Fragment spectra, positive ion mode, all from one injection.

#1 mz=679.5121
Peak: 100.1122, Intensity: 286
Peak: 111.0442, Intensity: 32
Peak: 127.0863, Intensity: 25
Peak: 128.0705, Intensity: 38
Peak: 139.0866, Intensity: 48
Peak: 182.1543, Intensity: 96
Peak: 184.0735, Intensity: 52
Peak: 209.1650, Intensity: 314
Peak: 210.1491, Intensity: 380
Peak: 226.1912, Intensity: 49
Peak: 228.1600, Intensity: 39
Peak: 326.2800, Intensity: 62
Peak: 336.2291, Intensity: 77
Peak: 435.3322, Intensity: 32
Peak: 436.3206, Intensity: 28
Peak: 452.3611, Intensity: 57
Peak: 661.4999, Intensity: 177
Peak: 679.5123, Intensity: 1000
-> Tentatively O=C1CCCCC(=O)NCCCCCCNC(=O)CCCCC(=O)NCCCCCCNC(=O)CCCCC(=O)NCCCCCCN1 or a related isomer (C36H66N6O6, [M+H]+). Likely class: Lactams. Retention time: 315 s.
Ranked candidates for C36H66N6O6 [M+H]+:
O=C1CCCCC(=O)NCCCCCCNC(=O)CCCCC(=O)NCCCCCCNC(=O)CCCCC(=O)NCCCCCCN1 (0.35)
not listed (0.65)

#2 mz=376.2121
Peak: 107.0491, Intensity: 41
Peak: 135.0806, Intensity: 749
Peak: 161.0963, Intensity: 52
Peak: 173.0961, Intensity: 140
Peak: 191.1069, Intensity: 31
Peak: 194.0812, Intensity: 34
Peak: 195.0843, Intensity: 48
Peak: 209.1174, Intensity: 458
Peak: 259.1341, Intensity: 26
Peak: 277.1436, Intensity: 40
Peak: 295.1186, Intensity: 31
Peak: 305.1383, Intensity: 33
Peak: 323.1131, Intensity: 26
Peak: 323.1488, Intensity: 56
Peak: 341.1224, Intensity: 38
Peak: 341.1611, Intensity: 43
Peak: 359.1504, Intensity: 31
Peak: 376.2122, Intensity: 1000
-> [M+NH4]+ of C21H26O5; probably Bisphenol A (2,3-dihydroxypropyl) glycidyl ether, CC(C)(c1ccc(OCC(O)CO)cc1)c1ccc(OCC2CO2)cc1 or a near isomer. Retention time: 314 s.
Ranked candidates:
Bisphenol A (2,3-dihydroxypropyl) glycidyl ether, CC(C)(c1ccc(OCC(O)CO)cc1)c1ccc(OCC2CO2)cc1 as [M+NH4]+ (0.22)
CC(C)(c1ccc(OCC(O)CN)cc1)c1ccc(OCC(O)CO)cc1 as [M+H]+ (0.09)
not listed (0.69)

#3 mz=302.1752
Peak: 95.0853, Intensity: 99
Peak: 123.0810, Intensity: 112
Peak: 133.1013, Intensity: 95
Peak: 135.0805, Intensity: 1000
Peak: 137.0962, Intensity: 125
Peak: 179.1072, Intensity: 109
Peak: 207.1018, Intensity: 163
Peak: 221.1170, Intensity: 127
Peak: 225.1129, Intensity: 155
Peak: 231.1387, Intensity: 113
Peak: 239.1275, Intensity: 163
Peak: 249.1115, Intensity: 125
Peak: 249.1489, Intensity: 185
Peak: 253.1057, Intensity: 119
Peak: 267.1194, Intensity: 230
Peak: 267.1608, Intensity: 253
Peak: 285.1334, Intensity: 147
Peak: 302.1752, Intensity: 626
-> C18H24NO3+; most likely C18H20O3 as [M+NH4]+. No structure assigned. Retention time: 338 s.

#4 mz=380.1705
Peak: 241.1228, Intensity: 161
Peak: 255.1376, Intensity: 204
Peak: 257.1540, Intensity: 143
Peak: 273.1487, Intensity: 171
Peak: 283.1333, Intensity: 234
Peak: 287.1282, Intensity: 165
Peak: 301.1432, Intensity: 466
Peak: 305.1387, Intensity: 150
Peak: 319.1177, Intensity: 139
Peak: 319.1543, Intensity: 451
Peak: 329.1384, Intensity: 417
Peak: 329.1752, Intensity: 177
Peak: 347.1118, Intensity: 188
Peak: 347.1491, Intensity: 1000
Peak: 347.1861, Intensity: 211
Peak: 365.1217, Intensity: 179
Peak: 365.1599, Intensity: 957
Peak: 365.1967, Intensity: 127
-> Precursor loses C2H5NO2 to 305.1387. Composition C19H26NO7+; not identified further. This scan alone may not settle the call. Retention time: 327 s.

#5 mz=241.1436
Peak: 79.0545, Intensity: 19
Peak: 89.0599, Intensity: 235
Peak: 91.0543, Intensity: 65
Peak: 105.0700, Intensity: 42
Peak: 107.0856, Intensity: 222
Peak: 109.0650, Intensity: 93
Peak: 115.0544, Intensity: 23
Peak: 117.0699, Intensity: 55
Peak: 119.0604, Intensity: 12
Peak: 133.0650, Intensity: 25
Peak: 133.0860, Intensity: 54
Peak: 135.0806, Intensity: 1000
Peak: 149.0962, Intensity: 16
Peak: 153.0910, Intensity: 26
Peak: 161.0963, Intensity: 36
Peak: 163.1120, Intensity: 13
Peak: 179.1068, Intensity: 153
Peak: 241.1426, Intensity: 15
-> Tentatively 2-[2-[2-(3-methylphenoxy)ethoxy]ethoxy]ethanol, Cc1cccc(OCCOCCOCCO)c1 or a related isomer (C13H20O4, [M+H]+). Retention time: 404 s.
Ranked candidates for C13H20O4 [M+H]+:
2-[2-[2-(3-methylphenoxy)ethoxy]ethoxy]ethanol, Cc1cccc(OCCOCCOCCO)c1 (0.10)
2-[2-[2-(4-methylphenoxy)ethoxy]ethoxy]ethanol, Cc1ccc(OCCOCCOCCO)cc1 (0.08)
not listed (0.82)

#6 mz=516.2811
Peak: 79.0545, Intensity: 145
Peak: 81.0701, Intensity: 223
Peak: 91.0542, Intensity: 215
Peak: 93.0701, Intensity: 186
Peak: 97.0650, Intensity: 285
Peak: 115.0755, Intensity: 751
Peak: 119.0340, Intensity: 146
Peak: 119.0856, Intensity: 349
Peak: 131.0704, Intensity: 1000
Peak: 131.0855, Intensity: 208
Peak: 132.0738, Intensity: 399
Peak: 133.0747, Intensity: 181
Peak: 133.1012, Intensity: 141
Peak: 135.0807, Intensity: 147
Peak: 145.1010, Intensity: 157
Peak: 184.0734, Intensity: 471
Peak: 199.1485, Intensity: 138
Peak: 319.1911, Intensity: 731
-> Small ions: 131.0704 C6H11O3+, 119.0856 C9H11+, 115.0755 C6H11O2+, 97.0650 C6H9O+, 81.0701 C6H9+. Ranked ion formulas (unconfirmed): C25H42NO10+ 0.49; C26H46NO5S2+ 0.16. Retention time: 468 s.

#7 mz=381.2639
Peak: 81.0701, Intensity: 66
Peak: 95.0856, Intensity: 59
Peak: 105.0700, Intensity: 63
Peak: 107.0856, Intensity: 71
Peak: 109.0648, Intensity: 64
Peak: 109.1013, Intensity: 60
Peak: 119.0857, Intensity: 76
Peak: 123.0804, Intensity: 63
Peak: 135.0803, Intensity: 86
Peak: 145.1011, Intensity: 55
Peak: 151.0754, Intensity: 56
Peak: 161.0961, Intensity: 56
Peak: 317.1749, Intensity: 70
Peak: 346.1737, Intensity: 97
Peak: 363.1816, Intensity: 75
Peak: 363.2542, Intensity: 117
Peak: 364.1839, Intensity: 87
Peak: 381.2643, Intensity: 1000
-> Precursor loses H2O to 363.2542. Tentative composition C22H37O5+. Retention time: 421 s.

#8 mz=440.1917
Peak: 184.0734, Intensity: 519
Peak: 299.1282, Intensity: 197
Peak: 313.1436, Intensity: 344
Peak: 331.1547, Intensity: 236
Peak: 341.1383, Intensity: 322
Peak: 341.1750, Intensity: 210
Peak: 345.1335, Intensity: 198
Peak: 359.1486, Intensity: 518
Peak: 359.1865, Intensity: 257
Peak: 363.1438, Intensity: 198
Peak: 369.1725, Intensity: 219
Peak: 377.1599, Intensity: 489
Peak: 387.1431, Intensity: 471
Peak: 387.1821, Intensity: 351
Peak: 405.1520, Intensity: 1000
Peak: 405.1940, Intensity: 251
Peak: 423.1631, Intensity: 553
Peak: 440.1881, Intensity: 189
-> Unassigned. Retention time: 318 s.

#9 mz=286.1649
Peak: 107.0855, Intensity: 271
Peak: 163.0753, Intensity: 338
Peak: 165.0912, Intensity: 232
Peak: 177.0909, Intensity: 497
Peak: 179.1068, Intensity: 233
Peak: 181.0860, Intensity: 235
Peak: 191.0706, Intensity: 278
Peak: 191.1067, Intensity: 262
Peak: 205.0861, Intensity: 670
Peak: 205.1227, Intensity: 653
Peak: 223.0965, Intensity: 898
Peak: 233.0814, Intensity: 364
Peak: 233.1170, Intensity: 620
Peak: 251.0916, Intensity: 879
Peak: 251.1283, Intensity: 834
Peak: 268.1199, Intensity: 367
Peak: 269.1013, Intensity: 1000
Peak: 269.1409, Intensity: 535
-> Precursor loses H2O + NH3 to 251.1283. Composition C14H24NO5+; not identified further. Retention time: 229 s.

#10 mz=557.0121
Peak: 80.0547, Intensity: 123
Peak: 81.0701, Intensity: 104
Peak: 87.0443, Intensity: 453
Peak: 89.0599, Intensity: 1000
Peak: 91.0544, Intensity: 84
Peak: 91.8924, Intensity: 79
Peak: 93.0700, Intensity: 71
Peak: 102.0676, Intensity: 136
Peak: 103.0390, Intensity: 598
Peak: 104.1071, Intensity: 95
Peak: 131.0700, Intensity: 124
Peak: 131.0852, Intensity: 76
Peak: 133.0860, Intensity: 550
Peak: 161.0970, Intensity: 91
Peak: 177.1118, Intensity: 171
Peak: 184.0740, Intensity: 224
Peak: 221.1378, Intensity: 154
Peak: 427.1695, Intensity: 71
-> Small ions: 133.0860 C6H13O3+, 131.0700 C6H11O3+, 103.0390 C4H7O3+, 89.0599 C4H9O2+, 87.0443 C4H7O2+. Often a marker: 133.0860 (polyethylene glycol unit), 89.0599 (polyethylene glycol unit); isomers are possible. Retention time: 374 s.

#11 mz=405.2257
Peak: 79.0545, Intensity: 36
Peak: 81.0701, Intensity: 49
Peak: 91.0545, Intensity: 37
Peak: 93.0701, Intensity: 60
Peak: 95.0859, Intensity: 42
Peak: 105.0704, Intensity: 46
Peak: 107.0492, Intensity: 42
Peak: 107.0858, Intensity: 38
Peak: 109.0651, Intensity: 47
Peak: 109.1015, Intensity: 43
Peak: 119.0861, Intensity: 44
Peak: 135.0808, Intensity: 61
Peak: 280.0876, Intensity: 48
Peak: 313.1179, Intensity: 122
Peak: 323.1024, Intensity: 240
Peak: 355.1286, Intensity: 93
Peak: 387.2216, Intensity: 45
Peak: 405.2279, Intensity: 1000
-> Small ions: 135.0808 C9H11O+, 109.0651 C7H9O+, 105.0704 C8H9+, 93.0701 C7H9+, 81.0701 C6H9+. Retention time: 469 s.

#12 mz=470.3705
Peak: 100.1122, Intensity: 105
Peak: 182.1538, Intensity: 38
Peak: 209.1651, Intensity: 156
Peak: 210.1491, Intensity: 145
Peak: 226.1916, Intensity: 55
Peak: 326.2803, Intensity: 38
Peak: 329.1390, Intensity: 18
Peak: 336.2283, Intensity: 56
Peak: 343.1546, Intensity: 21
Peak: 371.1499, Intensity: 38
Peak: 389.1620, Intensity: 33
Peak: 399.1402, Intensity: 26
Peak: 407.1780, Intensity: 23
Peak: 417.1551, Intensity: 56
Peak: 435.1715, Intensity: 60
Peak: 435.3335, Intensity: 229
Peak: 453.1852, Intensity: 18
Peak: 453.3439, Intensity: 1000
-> Precursor loses NH3 to 453.3439, H2O + NH3 to 435.3335. Tentatively O=C1CCCCC(=O)NCCCCCCNC(=O)CCCCC(=O)NCCCCCCN1 (C24H44N4O4, [M+NH4]+). Likely class: Lactams. Retention time: 271 s.
Ranked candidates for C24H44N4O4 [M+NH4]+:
O=C1CCCCC(=O)NCCCCCCNC(=O)CCCCC(=O)NCCCCCCN1 (0.66)
not listed (0.34)

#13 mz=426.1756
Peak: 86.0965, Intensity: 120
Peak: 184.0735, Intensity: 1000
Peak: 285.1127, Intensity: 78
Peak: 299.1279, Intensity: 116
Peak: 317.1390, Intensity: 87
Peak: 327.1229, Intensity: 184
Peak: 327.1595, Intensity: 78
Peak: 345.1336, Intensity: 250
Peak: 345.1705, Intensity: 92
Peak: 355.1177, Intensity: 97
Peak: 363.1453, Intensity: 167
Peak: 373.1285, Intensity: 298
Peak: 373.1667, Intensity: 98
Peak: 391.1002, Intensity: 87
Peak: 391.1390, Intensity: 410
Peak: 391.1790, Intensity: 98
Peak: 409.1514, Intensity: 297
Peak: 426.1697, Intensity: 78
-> Precursor loses H2O + NH3 to 391.1390. Small ions: 86.0965 C5H12N+. Ranked ion formulas (unconfirmed): C20H28NO9+ 0.67. Retention time: 244 s.

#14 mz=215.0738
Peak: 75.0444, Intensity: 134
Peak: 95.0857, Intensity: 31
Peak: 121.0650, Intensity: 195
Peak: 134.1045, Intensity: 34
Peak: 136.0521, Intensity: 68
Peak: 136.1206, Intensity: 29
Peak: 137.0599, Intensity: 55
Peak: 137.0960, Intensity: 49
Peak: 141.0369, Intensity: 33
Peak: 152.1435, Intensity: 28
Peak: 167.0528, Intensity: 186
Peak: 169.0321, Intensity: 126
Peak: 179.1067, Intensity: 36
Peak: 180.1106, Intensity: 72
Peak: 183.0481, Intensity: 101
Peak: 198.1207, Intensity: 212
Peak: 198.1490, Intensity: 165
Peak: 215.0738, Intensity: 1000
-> Precursor loses CH4O to 183.0481, C2H6O to 169.0321. C10H15O3S+; most likely C10H14O3S as [M+H]+. No structure assigned. Retention time: 272 s.
Ranked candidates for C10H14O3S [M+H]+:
COC(OC)c1ccc(S(C)=O)cc1 (in silico) (0.14)
not listed (0.86)

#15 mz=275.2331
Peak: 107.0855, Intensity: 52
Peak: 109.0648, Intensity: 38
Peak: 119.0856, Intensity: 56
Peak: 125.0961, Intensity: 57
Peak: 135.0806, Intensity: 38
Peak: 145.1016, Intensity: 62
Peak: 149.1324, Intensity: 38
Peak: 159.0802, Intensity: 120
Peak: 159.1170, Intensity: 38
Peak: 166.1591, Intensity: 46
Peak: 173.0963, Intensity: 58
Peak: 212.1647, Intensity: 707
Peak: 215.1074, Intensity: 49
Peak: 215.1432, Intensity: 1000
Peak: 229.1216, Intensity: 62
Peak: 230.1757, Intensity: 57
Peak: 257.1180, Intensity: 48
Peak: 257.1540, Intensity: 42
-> Small ions: 125.0961 C8H13O+. Retention time: 390 s.

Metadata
Source given for the study: Ocean Environmental Samples
Instrument: Q Exactive
Method: Q Exactive
Dataset: 220420 EcoHABMBARI0421 EnvMetabOrbi
